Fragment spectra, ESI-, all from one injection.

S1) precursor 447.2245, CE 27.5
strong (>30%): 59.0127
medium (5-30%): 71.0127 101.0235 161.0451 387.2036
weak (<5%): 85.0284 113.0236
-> Mass differences fit C2H4O2 to 387.2036. Tentative formulas, best first: C22H31N4O6- (score 0.25, explains 83%).

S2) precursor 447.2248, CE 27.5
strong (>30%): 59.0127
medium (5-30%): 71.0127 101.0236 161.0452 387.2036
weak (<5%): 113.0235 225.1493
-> Mass differences fit C2H4O2 to 387.2036. Tentative formulas, best first: C22H31N4O6- (score 0.46, explains 97%).

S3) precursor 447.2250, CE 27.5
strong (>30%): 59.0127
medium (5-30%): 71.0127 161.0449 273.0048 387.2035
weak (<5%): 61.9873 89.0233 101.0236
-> Tentative formulas, best first: C22H31N4O6- (score 0.35, explains 80%).

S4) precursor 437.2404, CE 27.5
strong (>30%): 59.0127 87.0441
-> Tentative formulas, best first: C21H33N4O6- (score 0.18, explains 84%).

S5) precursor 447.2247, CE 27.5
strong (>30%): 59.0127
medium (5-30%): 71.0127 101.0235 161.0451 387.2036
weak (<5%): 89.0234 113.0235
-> Mass differences fit C2H4O2 to 387.2036. Tentative formulas, best first: C22H31N4O6- (score 0.22, explains 85%).

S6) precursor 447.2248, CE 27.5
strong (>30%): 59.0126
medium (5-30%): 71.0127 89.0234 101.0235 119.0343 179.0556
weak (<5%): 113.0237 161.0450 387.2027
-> Tentative formulas, best first: C22H31N4O6- (score 0.39, explains 89%).

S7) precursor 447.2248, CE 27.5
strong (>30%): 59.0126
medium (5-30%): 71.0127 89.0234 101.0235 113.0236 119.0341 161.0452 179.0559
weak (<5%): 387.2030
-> Tentative formulas, best first: C22H31N4O6- (score 0.37, explains 88%).

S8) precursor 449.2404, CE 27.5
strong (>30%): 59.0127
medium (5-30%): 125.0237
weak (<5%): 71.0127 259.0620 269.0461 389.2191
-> Tentative formulas, best first: C22H33N4O6- (score 0.18, explains 86%).

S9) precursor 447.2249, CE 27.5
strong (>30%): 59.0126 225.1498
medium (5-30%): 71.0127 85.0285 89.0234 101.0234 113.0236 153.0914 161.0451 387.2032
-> Mass differences fit C2H4O2 to 387.2032. Tentative formulas, best first: C22H31N4O6- (score 0.46, explains 97%).

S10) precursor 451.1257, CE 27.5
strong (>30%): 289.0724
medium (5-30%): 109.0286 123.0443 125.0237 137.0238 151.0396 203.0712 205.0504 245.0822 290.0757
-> Tentatively Catechin 7-O-glucopyranoside, OCC1OC(Oc2cc(O)c3c(c2)OC(c2ccc(O)c(O)c2)C(O)C3)C(O)C(O)C1O or a related isomer (C21H24O11, [M-H]-). Estimated probability 0.52.
Peaks:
109.0286: C6H5O2-
123.0443: C7H7O2-
125.0237: C6H5O3-
137.0238: C7H5O3-
151.0396: C8H7O3-
203.0712: C12H11O3-
205.0504: C11H9O4-
245.0822: C14H13O4-
289.0724: C15H13O6-
Possible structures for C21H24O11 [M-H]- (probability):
Catechin 7-O-glucopyranoside, OCC1OC(Oc2cc(O)c3c(c2)OC(c2ccc(O)c(O)c2)C(O)C3)C(O)C(O)C1O (38%)
Catechin-5-O-glucoside, OCC1OC(Oc2cc(O)cc3c2CC(O)C(c2ccc(O)c(O)c2)O3)C(O)C(O)C1O (14%)
something else (48%)

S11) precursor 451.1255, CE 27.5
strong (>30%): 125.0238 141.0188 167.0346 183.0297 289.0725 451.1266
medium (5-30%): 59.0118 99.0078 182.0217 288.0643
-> C21H23O11-; most likely C21H24O11 as [M-H]-. No structure assigned. Class: Flavonoids. Estimated probability 0.81.
Peaks:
125.0238: C6H5O3-
141.0188: C6H5O4-
167.0346: C8H7O4-
182.0217: C8H6O5-•
183.0297: C8H7O5-
288.0643: C15H12O6-•
289.0725: C15H13O6-
451.1266: precursor
Possible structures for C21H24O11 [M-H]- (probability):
Catechin 7-O-glucopyranoside, OCC1OC(Oc2cc(O)c3c(c2)OC(c2ccc(O)c(O)c2)C(O)C3)C(O)C(O)C1O (7%)
O=C(CCc1ccc(O)cc1)c1c(O)cc(O)c(OC2OC(CO)C(O)C(O)C2O)c1O (6%)
Catechin-5-O-glucoside, OCC1OC(Oc2cc(O)cc3c2CC(O)C(c2ccc(O)c(O)c2)O3)C(O)C(O)C1O (4%)
something else (83%)

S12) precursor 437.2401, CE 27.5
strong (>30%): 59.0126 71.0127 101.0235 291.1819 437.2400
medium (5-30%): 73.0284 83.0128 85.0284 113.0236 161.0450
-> Mass differences fit C6H10O4 to 291.1819. Tentative formulas, best first: C21H33N4O6- (score 0.20, explains 86%).

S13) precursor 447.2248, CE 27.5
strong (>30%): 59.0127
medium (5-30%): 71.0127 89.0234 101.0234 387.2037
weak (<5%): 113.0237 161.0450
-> Tentative formulas, best first: C22H31N4O6- (score 0.37, explains 82%).

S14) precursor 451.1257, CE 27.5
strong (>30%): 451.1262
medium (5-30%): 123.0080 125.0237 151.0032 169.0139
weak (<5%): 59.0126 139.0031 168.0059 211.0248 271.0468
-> Tentatively 6'-O-Galloylsalidroside, O=C(OCC1OC(OCCc2ccc(O)cc2)C(O)C(O)C1O)c1cc(O)c(O)c(O)c1 or a related isomer (C21H24O11, [M-H]-). Estimated probability 0.51.
Peaks:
125.0237: C6H5O3-
168.0059: C7H4O5-•
169.0139: C7H5O5-
211.0248: C9H7O6-
271.0468: C11H11O8-
451.1262: precursor
Possible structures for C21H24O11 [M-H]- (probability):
6'-O-Galloylsalidroside, O=C(OCC1OC(OCCc2ccc(O)cc2)C(O)C(O)C1O)c1cc(O)c(O)c(O)c1 (10%)
O=C(OCC1OC(Oc2ccc(CCO)cc2)C(O)C(O)C1O)c1cc(O)c(O)c(O)c1 (9%)
something else (81%)

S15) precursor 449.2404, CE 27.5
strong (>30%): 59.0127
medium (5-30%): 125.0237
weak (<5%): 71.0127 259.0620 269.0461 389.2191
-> Tentative formulas, best first: C22H33N4O6- (score 0.18, explains 86%).

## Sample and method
Organism listed for the study: Vernicia fordii
Acquired on: Q Exactive
Data set: Reference metabolome of Vernicia fordii, several tissues, redundant spectra removed
